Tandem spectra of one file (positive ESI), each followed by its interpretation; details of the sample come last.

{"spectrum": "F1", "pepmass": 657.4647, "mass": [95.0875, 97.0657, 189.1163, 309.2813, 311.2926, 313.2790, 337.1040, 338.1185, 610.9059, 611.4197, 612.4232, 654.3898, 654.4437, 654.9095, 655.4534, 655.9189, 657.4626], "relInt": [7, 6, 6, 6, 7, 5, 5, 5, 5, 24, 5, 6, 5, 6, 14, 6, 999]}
Precursor loses C2H6O to 611.4197. Small ions: 95.0875 C7H11+. No formula scored well. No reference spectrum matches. RT 8.5 min.

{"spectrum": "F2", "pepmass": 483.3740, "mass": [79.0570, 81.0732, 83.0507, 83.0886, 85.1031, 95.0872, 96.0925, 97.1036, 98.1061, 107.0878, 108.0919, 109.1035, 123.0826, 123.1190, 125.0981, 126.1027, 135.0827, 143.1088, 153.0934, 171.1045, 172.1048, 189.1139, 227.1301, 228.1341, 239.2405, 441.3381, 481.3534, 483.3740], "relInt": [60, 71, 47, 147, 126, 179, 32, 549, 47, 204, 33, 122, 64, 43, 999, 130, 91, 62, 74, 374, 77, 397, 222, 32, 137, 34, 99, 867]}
Small ions: 143.1088 C8H15O2+, 125.0981 C8H13O+, 123.0826 C8H11O+, 95.0872 C7H11+, 85.1031 C6H13+. No formula scored well. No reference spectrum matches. RT 8.6 min.

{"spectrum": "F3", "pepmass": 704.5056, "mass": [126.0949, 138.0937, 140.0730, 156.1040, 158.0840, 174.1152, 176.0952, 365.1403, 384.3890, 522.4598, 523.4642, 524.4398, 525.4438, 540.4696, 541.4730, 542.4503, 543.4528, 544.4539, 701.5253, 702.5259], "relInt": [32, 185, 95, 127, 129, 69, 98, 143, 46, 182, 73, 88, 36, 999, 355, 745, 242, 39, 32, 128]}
Precursor loses C6H10O5 to 542.4503. Small ions: 156.1040 C8H14NO2+, 138.0937 C8H12NO+. No formula scored well. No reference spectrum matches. RT 8.7 min.

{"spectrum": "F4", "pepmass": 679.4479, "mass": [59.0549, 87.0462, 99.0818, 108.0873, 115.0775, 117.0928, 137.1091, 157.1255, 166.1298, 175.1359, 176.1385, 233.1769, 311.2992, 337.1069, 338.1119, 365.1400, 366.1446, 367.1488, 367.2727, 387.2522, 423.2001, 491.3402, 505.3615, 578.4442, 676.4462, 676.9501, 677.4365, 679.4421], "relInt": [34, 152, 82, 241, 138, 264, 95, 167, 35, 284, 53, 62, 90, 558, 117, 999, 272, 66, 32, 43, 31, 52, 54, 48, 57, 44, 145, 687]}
Small ions: 137.1091 C8H13N2+, 115.0775 C6H11O2+, 87.0462 C4H7O2+. No formula scored well. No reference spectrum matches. RT 8.9 min.

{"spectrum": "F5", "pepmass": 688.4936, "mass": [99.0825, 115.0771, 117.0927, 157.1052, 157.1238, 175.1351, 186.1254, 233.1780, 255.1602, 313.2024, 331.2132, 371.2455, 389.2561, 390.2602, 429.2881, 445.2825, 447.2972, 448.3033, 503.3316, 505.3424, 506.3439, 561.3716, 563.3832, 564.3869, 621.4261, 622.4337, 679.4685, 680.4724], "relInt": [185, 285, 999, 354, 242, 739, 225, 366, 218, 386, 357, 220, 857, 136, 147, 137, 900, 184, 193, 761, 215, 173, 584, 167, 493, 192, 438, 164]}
Small ions: 99.0825 C6H11O+. No formula scored well. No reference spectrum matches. RT 9.0 min.

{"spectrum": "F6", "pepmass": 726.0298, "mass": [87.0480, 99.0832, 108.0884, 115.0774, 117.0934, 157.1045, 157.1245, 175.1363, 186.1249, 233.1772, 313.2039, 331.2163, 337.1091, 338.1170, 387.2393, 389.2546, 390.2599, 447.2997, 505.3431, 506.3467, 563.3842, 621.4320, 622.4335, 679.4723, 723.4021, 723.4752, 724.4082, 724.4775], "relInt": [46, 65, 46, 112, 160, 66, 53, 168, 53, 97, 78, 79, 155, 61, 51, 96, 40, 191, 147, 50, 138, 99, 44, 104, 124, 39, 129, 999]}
Small ions: 157.1245 C9H17O2+, 115.0774 C6H11O2+. No formula scored well. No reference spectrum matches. RT 9.2 min.

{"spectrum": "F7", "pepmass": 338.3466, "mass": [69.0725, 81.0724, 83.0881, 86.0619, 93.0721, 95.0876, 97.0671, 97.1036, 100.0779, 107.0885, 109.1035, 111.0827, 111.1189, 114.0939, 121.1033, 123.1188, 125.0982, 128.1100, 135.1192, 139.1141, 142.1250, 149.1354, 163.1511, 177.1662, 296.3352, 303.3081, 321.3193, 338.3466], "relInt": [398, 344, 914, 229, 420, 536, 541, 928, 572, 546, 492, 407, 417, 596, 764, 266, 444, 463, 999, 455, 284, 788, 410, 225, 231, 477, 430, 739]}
Precursor loses NH3 to 321.3193, H2O + NH3 to 303.3081, C2H2O to 296.3352. Small ions: 142.1250 C8H16NO+, 125.0982 C8H13O+, 123.1188 C9H15+, 121.1033 C9H13+, 111.1189 C8H15+, 111.0827 C7H11O+, 100.0779 C5H10NO+, 95.0876 C7H11+, 86.0619 C4H8NO+. No formula scored well. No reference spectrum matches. RT 9.2 min.

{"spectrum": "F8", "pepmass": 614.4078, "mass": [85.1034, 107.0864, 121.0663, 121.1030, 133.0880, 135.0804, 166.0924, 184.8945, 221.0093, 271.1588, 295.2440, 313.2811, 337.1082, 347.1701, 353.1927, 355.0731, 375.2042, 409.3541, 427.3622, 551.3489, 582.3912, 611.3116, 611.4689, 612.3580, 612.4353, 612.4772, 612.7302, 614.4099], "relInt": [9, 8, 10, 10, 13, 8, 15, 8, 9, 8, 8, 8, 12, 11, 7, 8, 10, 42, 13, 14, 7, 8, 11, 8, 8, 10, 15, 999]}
Small ions: 121.1030 C9H13+, 107.0864 C8H11+. No formula scored well. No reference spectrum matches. RT 9.2 min.

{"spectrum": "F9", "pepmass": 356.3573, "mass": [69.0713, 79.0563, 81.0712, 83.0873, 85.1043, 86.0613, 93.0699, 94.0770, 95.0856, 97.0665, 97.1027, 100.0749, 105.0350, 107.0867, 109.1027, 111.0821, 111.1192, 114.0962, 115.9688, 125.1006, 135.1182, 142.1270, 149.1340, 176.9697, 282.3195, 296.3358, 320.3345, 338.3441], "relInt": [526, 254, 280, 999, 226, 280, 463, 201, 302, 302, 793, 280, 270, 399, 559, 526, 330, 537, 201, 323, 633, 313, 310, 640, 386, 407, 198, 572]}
Precursor loses 2 H2O to 320.3345, C2H4O2 to 296.3358. Small ions: 149.1340 C11H17+, 135.1182 C10H15+, 109.1027 C8H13+, 107.0867 C8H11+, 97.1027 C7H13+, 86.0613 C4H8NO+, 83.0873 C6H11+, 81.0712 C6H9+, 79.0563 C6H7+, 69.0713 C5H9+. No formula scored well. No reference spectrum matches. RT 9.3 min.

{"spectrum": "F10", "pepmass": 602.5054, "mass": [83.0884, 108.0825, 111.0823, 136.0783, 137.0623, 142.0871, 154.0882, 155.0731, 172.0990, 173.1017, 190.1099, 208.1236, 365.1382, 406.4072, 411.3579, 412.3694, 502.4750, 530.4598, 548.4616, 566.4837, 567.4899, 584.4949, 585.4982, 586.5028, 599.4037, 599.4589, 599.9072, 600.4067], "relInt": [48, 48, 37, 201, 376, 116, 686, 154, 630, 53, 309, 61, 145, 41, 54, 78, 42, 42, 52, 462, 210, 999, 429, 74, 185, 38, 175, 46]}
Precursor loses H2O to 584.4949, 2 H2O to 566.4837. No formula scored well. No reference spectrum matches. RT 9.4 min.

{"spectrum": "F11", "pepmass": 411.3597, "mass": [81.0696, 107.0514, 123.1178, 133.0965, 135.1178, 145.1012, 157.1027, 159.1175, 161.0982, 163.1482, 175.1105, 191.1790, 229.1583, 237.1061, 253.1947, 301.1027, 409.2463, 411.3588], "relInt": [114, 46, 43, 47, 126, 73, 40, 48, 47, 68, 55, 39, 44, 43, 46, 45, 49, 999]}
Best ion formula, uncertain: C29H47O+. The call may need more than this one scan. RT 10.6 min.
Peaks:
81.0696 C6H9+
107.0514 C7H7O+
123.1178 C9H15+
135.1178 C10H15+
145.1012 C11H13+
157.1027 C12H13+
159.1175 C12H15+
161.0982 C11H13O+
163.1482 C12H19+
175.1105 C12H15O+
191.1790 C14H23+
229.1583 C16H21O+
253.1947 C19H25+
411.3588 precursor
Structure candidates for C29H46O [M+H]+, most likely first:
Stigmasta-3,5-dien-7-one, CCC(CCC(C)C1CCC2C3C(=O)C=C4C=CCCC4(C)C3CCC12C)C(C)C 0.14
CCC(CCC(C)C1CCC2C3=CC=C4CC(O)C=CC4(C)C3CCC21C)C(C)C 0.07
none of these 0.79

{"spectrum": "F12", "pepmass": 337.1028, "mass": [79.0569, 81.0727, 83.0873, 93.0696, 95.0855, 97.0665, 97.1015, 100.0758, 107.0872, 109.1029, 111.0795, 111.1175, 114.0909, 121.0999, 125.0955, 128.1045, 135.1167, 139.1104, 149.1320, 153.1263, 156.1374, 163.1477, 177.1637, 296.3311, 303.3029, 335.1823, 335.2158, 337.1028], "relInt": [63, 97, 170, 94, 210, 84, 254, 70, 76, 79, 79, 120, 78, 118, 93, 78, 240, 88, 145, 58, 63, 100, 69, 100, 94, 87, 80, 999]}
Small ions: 111.1175 C8H15+, 109.1029 C8H13+, 107.0872 C8H11+, 97.1015 C7H13+, 83.0873 C6H11+. Tentative formulas, best first: C15H17N2O7+ 0.12. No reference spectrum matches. RT 10.8 min.

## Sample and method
MS platform: maXis
Material: swab
Study: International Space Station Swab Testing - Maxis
Tags: International Space Station, ISS, Swabs, Test
Repository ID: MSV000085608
